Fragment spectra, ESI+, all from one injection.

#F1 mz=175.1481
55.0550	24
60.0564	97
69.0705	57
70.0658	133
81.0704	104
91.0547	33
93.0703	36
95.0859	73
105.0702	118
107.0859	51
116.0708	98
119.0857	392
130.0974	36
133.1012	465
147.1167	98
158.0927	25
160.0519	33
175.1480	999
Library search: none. Formula: undetermined. Precursor loses C2H4 to 147.1167, C3H6 to 133.1012, C4H8 to 119.0857, C5H8 to 107.0859. By mass alone: 147.1167 C11H15+, 133.1012 C10H13+, 119.0857 C9H11+, 107.0859 C8H11+, 105.0702 C8H9+, 95.0859 C7H11+, 93.0703 C7H9+, 91.0547 C7H7+, 81.0704 C6H9+. Elutes at 4.1 min.

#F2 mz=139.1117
55.0550	167	C4H7+
56.9656	439
57.0343	76	C3H5O+
67.0549	106	C5H7+
69.0342	52	C4H5O+
69.0705	215	C5H9+
71.0497	40	C4H7O+
74.0971	190
79.0548	198	C6H7+
81.0705	180	C6H9+
83.0497	599	C5H7O+
93.0703	294	C7H9+
95.0859	274	C7H11+
97.0652	355	C6H9O+
113.9638	55
116.9731	70
121.1014	197	C9H13+
139.1117	999	C9H15O+ (precursor)
Likely formula C9H14O ([M+H]+, ion C9H15O+). Estimated probability 0.71. Elutes at 4.1 min.
Candidates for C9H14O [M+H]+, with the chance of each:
- 0.28 2,4-Nonadienal, CCCCC=CC=CC=O
- 0.03 7-methylocta-2,4-dienal, CC(C)CC=CC=CC=O
- 0.69 something else

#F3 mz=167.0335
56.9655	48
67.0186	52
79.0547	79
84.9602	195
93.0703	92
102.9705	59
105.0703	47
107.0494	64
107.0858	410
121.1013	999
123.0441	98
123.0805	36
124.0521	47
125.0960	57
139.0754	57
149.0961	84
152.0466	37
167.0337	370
Best ion formula, uncertain: C8H7O4+. The call may need more than this one scan. Elutes at 4.1 min.

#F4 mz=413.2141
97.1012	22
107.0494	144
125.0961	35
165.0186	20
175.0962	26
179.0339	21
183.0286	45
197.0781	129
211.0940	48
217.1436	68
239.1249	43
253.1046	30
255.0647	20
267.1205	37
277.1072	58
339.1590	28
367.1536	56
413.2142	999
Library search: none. Tentative formulas, best first: C19H34NaO8+ 0.23. By mass alone: 125.0961 C8H13O+, 107.0494 C7H7O+, 97.1012 C7H13+. Elutes at 4.1 min.

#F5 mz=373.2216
55.0550	337	C4H7+
67.0548	113	C5H7+
69.0706	172	C5H9+
79.0548	133	C6H7+
83.0861	999	C6H11+
91.0548	88	C7H7+
93.0703	151	C7H9+
97.1016	438	C7H13+
107.0856	152	C8H11+
111.0808	480	C7H11O+
125.0962	494	C8H13O+
129.0910	233	C7H13O2+
143.1065	77	C8H15O2+
151.0383	99	C8H7O3+
175.0965	313	C8H15O4+
189.1117	275	C9H17O4+
245.1375	240
373.2239	183	C19H33O7+ (precursor)
Best ion formula, uncertain: C19H33O7+. Estimated probability 0.88. Elutes at 4.2 min.

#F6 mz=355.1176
55.0186	139	C3H3O+
121.0285	305	C7H5O2+
165.0180	247	C8H5O4+
173.0592	90	C11H9O2+
183.0287	441	C8H7O5+
235.0745	100
235.0968	133	C13H15O4+
245.0806	342	C14H13O4+
249.0909	138	C17H13O2+
252.0780	276	C16H12O3+•
267.1017	242	C17H15O3+
277.0848	112
280.0723	113
285.0753	306	C16H13O5+
295.0963	372	C18H15O4+
323.0909	999	C19H15O5+
324.0953	97
355.1164	435	C20H19O6+ (precursor)
Best ion formula, uncertain: C20H19O6+. Estimated probability 0.60. Elutes at 4.2 min.
Candidates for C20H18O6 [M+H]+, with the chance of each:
- 0.07 COC1=C(c2ccc(O)cc2)C2(CO2)C(OC)(c2ccc(O)cc2)C1=O
- 0.07 3-Hydroxyterphenyllin, COc1cc(-c2ccc(O)cc2)c(OC)c(O)c1-c1ccc(O)c(O)c1
- 0.05 COc1cc(C2Oc3c(OC)cc(C=CC=O)cc3C2C=O)ccc1O
- 0.81 something else

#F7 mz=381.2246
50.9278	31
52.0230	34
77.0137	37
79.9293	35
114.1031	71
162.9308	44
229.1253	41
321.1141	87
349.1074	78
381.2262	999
Best ion formula, uncertain: C19H34NaO6+. Another ion of the same compound would help confirm this. Elutes at 4.2 min.

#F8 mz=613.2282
137.0596	999	C8H9O2+
138.0626	42
151.0388	49	C8H7O3+
167.0702	385	C9H11O3+
173.0587	62
181.0491	209	C9H9O4+
191.0692	40
195.0658	47	C10H11O4+
197.0117	55
203.0699	39
233.0798	47
235.0951	56
262.3163	37
308.0970	45
357.1331	99	C20H21O6+
387.1435	519	C21H23O7+
388.1485	48
417.1516	38
Likely formula C32H36O12 ([M+H]+, ion C32H37O12+). Class: Furanoid lignans. Estimated probability 0.79. Elutes at 4.2 min.

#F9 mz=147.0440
79.0548	30
91.0547	487	C7H7+
97.0074	28
105.0701	282
107.0494	176
117.0700	35
119.0493	740	C8H7O+
119.0858	300
120.0523	26
122.0194	61
123.0229	24
123.9646	153
124.0150	268
129.0699	104
130.0288	57
142.0251	39
147.0439	999	C9H7O2+ (precursor)
Ion formula C9H7O2+; adduct and structure open. This scan alone may not settle the call. Estimated probability 0.98. Elutes at 4.2 min.

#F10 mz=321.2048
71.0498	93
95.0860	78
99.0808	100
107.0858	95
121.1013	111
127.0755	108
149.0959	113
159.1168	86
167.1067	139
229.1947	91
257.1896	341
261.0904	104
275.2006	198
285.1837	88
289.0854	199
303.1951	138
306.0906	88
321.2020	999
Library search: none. Formula: undetermined. Precursor loses H2O to 303.1951, 2 H2O to 285.1837, CH2O2 to 275.2006, CH2O2 + H2O to 257.1896. By mass alone: 159.1168 C12H15+, 149.0959 C10H13O+, 127.0755 C7H11O2+, 121.1013 C9H13+, 107.0858 C8H11+, 99.0808 C6H11O+, 95.0860 C7H11+. Elutes at 4.2 min.

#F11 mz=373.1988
54.9412	55
71.9954	54
83.0859	85	C6H11+
95.0859	124	C7H11+
107.0495	106	C7H7O+
121.0286	584	C7H5O2+
123.0437	56	C7H7O2+
127.1097	54
151.0392	116	C8H7O3+
167.0705	129	C9H11O3+
181.0498	88	C9H9O4+
191.0711	75	C11H11O3+
198.1476	73
201.1509	57
355.1873	348	C20H28NaO4+
373.1988	999	C20H30NaO5+ (precursor)
Likely formula C20H30O5 ([M+Na]+, ion C20H30NaO5+). Estimated probability 0.90. Elutes at 4.3 min.

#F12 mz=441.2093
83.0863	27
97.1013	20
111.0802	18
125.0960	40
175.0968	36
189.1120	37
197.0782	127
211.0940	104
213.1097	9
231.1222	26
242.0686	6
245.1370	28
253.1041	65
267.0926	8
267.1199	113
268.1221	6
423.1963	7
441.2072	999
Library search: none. Formula: undetermined. By mass alone: 125.0960 C8H13O+, 111.0802 C7H11O+, 97.1013 C7H13+. Elutes at 4.3 min.

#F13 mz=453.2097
125.0958	81	C8H13O+
141.0147	25
189.1113	49
191.0783	26
209.0784	612	C9H14NaO4+
245.1381	64	C12H21O5+
265.1061	176
267.1191	71
312.2780	25
361.3187	28
453.2079	999	C21H34NaO9+ (precursor)
Likely formula C21H34O9 ([M+Na]+, ion C21H34NaO9+). Estimated probability 0.86. Elutes at 4.3 min.

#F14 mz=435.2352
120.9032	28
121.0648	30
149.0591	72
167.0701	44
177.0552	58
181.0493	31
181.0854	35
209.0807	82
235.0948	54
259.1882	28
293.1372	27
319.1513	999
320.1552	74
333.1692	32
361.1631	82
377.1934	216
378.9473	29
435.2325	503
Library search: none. Tentative formulas, best first: C22H36NaO7+ 0.28. Elutes at 4.3 min.

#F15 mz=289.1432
147.0799	22
161.0596	999	C10H9O2+
162.0628	60
173.0597	154	C11H9O2+
187.0752	114	C12H11O2+
225.1283	21
243.1377	112	C16H19O2+
289.1433	332	C17H21O4+ (precursor)
Tentatively CC1(C(=O)O)CCCC2(C)c3ccc(O)cc3C(=O)CC12 (C17H20O4, [M+H]+). Class: Prenol lipids. Estimated probability 0.66. Elutes at 4.4 min.
Candidates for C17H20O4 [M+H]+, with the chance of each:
- 0.66 CC1(C(=O)O)CCCC2(C)c3ccc(O)cc3C(=O)CC12
- 0.03 CC1(C(=O)O)CCCC2(C)c3cc(O)ccc3C(=O)CC12 (in silico)
- 0.31 something else

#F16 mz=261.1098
69.0708	30	C5H9+
71.0501	32	C4H7O+
81.0704	34	C6H9+
95.0862	31	C7H11+
105.0701	50	C8H9+
107.0859	48	C8H11+
109.1014	32	C8H13+
111.9651	27
119.0854	50	C9H11+
121.1007	31	C9H13+
123.0799	34	C8H11O+
133.1009	42	C10H13+
135.0807	38	C9H11O+
175.1112	57	C12H15O+
201.1627	41
214.2161	83
215.1427	73
261.1093	999	C13H18NaO4+ (precursor)
Likely formula C13H18O4 ([M+Na]+, ion C13H18NaO4+). This scan alone may not settle the call. Estimated probability 0.71. Elutes at 4.4 min.

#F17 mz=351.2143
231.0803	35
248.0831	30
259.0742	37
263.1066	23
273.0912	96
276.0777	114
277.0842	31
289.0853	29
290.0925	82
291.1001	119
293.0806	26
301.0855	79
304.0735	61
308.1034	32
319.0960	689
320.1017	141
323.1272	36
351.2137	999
Best ion formula, uncertain: C18H32NaO5+. Another ion of the same compound would help confirm this. Elutes at 4.4 min.

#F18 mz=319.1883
75.9033	26
95.0858	35	C7H11+
105.0702	40	C8H9+
109.1013	67	C8H13+
125.0966	31	C8H13O+
133.1010	44	C10H13+
151.8284	29
159.1166	36	C12H15+
227.1791	58	C17H23+
255.1739	43
273.1850	78
301.1799	48
301.2141	46
319.1877	999	C17H28NaO4+ (precursor)
Best ion formula, uncertain: C17H28NaO4+. Another ion of the same compound would help confirm this. Estimated probability 0.62. Elutes at 4.4 min.

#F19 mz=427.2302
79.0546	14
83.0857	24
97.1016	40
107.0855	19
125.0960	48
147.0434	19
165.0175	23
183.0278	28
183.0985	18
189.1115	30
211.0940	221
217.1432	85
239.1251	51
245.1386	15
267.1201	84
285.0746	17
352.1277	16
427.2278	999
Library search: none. Formula: undetermined. By mass alone: 125.0960 C8H13O+, 107.0855 C8H11+, 97.1016 C7H13+, 83.0857 C6H11+, 79.0546 C6H7+. Elutes at 4.4 min.

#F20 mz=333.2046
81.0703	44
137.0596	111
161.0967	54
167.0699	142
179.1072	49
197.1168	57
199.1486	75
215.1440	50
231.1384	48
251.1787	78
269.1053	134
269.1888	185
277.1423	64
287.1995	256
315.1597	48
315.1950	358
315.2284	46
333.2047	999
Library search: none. Formula: undetermined. Precursor loses H2O to 315.1950, CH2O2 to 287.1995, C4H8 to 277.1423, CH2O2 + H2O to 269.1888. By mass alone: 81.0703 C6H9+. Elutes at 4.4 min.

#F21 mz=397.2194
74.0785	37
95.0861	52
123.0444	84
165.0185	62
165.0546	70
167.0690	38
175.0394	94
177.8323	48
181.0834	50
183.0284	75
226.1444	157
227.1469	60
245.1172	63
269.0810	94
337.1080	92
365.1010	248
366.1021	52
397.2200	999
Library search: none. Formula: undetermined. By mass alone: 123.0444 C7H7O2+, 95.0861 C7H11+. Elutes at 4.4 min.

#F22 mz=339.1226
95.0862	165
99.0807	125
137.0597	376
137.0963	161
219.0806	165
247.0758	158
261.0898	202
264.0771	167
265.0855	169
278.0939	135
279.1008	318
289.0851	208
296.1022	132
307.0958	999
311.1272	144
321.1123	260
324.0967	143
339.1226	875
Ion formula C20H19O5+; adduct and structure open. Elutes at 4.4 min.

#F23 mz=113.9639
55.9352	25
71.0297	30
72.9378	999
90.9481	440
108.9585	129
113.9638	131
Likely iron adduct ion: FeC2H4NO+. Estimated probability 0.97. Elutes at 4.5 min.

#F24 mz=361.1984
52.0223	30
108.9204	41
167.0705	89	C9H11O3+
245.1147	999	C13H18NaO3+
246.1182	46
287.1249	132	C15H20NaO4+
303.1565	135	C16H24NaO4+
323.9867	38
361.1979	399	C19H30NaO5+ (precursor)
Best ion formula, uncertain: C19H30NaO5+. Estimated probability 0.57. Elutes at 4.5 min.

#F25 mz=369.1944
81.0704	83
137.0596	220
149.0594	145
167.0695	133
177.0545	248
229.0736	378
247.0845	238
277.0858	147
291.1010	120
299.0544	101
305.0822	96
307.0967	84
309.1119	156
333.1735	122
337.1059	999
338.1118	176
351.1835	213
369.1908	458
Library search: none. Formula: undetermined. Precursor loses H2O to 351.1835, 2 H2O to 333.1735. By mass alone: 81.0704 C6H9+. Elutes at 4.5 min.

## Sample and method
Mass spectrometer: Q Exactive
Method: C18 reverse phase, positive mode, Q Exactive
Run type: blank
Study: ONR Primary - Stool and Plasma
